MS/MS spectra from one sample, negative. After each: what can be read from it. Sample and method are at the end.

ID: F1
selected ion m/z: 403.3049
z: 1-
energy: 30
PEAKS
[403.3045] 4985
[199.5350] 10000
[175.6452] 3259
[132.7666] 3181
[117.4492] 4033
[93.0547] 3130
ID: Ion formula probably C22H43O6-. A better scan would help confirm this. Much of the strong signal is not assigned to this ion. RT = 3.1 min

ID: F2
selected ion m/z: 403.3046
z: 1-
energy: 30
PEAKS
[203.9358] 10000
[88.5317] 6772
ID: Ion formula probably C22H43O6-. A better scan would help confirm this. Much of the strong signal is not assigned to this ion. RT = 3.1 min

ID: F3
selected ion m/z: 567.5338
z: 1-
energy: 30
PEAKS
[283.2628] 10000 C18H35O2-
ID: The ion is C36H71O4-. (p = 0.98). RT = 3.2 min

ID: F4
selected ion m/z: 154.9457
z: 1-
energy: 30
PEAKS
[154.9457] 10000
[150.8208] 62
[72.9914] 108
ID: Ion formula probably C7HCl2-. May be an in-source fragment. RT = 3.1 min

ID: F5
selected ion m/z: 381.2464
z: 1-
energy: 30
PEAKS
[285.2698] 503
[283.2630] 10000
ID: Ion formula probably C22H35O5-. The selected precursor is its M+2 isotope peak. RT = 3.2 min

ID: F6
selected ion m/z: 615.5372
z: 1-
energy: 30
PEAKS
[283.2630] 10000 C18H35O2-
ID: Ion formula probably C40H71O4-. A better scan would help confirm this. (p = 0.80). RT = 3.2 min

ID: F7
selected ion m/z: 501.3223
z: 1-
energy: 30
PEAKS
[304.2025] 882
[281.2473] 10000 C18H33O2-
[249.0431] 751
[198.0595] 4436
ID: Ion formula probably C30H45O6-. A better scan would help confirm this. (p = 0.82). RT = 3.2 min

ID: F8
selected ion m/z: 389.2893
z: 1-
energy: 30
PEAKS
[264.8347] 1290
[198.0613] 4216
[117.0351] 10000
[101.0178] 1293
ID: Ion formula probably C21H41O6-. A better scan would help confirm this. RT = 3.1 min

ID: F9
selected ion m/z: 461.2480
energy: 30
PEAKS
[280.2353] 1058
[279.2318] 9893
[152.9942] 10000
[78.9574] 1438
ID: Likely multiply charged ion. This ion alone may not settle the call. (p = 0.90). RT = 3.1 min

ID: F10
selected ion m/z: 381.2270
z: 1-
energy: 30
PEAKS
[381.2270] 10000 precursor
[311.1492] 4963 C16H23O6-
[283.2612] 217
[217.0010] 264
ID: Ion formula probably C21H33O6-. This ion alone may not settle the call. (p = 0.65). RT = 3.2 min

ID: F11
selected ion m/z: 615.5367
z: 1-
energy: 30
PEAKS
[283.2629] 10000 C18H35O2-
ID: Ion formula probably C40H71O4-. A better scan would help confirm this. (p = 0.80). RT = 3.2 min

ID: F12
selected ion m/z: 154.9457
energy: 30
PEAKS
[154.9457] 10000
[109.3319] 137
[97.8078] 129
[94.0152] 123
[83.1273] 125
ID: Ion formula probably C7HCl2-. May be an in-source fragment. RT = 3.1 min

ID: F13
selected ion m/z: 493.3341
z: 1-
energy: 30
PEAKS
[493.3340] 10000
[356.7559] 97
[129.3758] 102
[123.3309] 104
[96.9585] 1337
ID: Ion formula probably C29H49O4S-. A better scan would help confirm this. RT = 3.2 min

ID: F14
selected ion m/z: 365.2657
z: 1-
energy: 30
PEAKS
[365.2655] 1940 precursor
[283.2629] 10000 C18H35O2-
ID: Ion formula probably C20H38NaO4-. This ion alone may not settle the call. (p = 0.65). RT = 3.2 min

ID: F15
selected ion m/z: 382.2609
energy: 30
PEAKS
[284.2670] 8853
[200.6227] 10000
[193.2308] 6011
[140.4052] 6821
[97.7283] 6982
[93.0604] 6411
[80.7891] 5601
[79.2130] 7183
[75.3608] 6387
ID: Ion formula probably C21H36NO5-. A better scan would help confirm this. Much of the strong signal is not assigned to this ion. RT = 3.1 min

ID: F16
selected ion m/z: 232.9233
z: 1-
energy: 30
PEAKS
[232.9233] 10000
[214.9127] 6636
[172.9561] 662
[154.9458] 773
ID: Likely inorganic or metal-containing ion. (p = 0.80). RT = 3.1 min

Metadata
Species: Homo sapiens
Mass spectrometer: Thermo Q Exactive Plus Orbitrap
Run details: time: time point 10; method: CSH, negative mode; material: jejunum lumen supernatant; factor: Time point 10
Study: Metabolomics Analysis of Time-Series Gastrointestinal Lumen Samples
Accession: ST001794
